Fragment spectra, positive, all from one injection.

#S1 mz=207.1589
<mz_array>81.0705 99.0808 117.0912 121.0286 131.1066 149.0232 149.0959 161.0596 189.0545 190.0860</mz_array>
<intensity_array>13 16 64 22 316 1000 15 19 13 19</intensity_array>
Ion C10H23O4+, likely [M+H]+ of C10H22O4; structure open. Much of the strong signal is not assigned to this ion. Eluted at 4.5 min.

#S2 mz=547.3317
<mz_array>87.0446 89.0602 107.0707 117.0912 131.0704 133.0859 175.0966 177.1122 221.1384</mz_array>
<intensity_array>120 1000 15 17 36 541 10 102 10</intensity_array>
<annotation>"C4H7O2+" "C4H9O2+" "" "" "" "C6H13O3+" "" "C8H17O4+" ""</annotation>
Likely dodecaethylene glycol, OCCOCCOCCOCCOCCOCCOCCOCCOCCOCCOCCOCCO (C24H50O13, [M+H]+). Eluted at 4.4 min.
Candidates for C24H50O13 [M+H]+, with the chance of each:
dodecaethylene glycol, OCCOCCOCCOCCOCCOCCOCCOCCOCCOCCOCCOCCO: 0.84
other: 0.16

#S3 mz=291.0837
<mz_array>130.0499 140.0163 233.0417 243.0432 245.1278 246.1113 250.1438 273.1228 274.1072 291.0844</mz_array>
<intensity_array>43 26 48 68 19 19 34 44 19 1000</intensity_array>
Fragments with one fitting formula: 130.0499 C5H8NO3+. Formula: undetermined. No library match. Eluted at 4.7 min.

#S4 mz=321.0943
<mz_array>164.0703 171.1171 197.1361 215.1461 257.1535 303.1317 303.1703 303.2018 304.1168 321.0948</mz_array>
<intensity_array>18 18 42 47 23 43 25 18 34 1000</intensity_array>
Formula: undetermined. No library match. Eluted at 4.5 min.

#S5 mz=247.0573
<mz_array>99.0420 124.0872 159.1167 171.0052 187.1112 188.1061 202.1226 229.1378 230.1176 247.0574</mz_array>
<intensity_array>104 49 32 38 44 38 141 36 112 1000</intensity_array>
Formula: undetermined. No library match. Eluted at 4.4 min.

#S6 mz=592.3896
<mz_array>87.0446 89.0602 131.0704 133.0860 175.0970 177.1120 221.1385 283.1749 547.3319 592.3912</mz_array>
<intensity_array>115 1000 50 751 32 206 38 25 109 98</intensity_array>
<annotation>"C4H7O2+" "C4H9O2+" "C6H11O3+" "C6H13O3+" "" "C8H17O4+" "" "" "C24H51O13+ loss of C2H7N" "C26H58NO13+ precursor"</annotation>
Tentatively OCCOCCOCCOCCOCCOCCCCOCCOCCOCCOCCOCCOCCO or a related isomer (C26H54O13, [M+NH4]+). Eluted at 4.4 min.
Candidates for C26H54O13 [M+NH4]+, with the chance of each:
CCOCCOCCOCCOCCOCCOCCOCCOCCOCCOCCOCCOCCO: 0.30
OCCOCCOCCOCCOCCOCCCCOCCOCCOCCOCCOCCOCCO: 0.05
other: 0.65

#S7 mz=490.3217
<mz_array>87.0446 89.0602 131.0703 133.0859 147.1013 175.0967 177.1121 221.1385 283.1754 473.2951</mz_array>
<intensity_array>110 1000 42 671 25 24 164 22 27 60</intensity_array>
<annotation>"C4H7O2+" "C4H9O2+" "C6H11O3+" "C6H13O3+" "" "" "C8H17O4+" "" "" ""</annotation>
Likely COCCOCCOCCOCCOCCOCCOCCOCCOCCOCCO (C21H44O11, [M+NH4]+). Likely class: Organooxygen compounds. Eluted at 4.4 min.
Candidates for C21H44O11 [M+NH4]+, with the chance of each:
COCCOCCOCCOCCOCCOCCOCCOCCOCCOCCO: 0.73
other: 0.27

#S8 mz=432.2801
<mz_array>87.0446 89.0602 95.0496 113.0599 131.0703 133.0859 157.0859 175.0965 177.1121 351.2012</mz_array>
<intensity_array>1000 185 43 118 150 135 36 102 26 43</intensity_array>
<annotation>"C4H7O2+" "C4H9O2+" "C6H7O+" "C6H9O2+" "C6H11O3+" "C6H13O3+" "" "C8H15O4+" "" "C16H31O8+ loss of C2H11NO2"</annotation>
Likely Nonaethylene glycol, OCCOCCOCCOCCOCCOCCOCCOCCOCCO (C18H38O10, [M+NH4]+). Likely class: Organooxygen compounds. Eluted at 4.5 min.
Candidates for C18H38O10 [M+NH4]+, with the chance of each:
Nonaethylene glycol, OCCOCCOCCOCCOCCOCCOCCOCCOCCO: 0.79
other: 0.21

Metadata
Source given for the study: environmental samples
Mass spectrometer: Q Exactive
Preparation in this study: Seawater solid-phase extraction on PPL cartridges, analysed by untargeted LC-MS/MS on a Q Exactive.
Extract: PPL solid-phase extraction
Material: coastal sea water DOM
Study: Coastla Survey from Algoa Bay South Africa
